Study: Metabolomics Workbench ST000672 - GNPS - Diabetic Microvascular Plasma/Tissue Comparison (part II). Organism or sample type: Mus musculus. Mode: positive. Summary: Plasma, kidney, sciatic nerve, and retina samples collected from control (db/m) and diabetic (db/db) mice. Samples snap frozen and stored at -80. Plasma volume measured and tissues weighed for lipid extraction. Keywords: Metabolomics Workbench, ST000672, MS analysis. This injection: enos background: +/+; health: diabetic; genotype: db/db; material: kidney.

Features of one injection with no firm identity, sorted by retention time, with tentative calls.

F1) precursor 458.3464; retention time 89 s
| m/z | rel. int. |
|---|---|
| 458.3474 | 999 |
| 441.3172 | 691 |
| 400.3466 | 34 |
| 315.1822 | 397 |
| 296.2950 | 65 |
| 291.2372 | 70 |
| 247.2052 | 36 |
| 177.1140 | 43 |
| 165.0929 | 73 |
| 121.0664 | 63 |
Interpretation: Tentative composition C25H48NO6+. This ion alone may not settle the call.

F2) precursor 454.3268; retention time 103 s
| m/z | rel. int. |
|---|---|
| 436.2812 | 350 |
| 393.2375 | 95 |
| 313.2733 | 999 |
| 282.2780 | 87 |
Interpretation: Tentative composition C22H49NO6P+. Confidence 0.70.
Peak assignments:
- 313.2733 = C19H37O3+
- 282.2780 = C18H36NO+

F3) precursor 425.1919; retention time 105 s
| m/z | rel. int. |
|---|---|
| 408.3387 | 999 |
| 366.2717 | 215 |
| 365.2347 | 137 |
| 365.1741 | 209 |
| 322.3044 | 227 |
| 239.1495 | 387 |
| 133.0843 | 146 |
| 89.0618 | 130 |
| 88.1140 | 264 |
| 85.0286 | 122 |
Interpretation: Losses from the precursor: C2H4O2 to 365.1741. Low-mass fragments fit 85.0286 C4H5O2+.
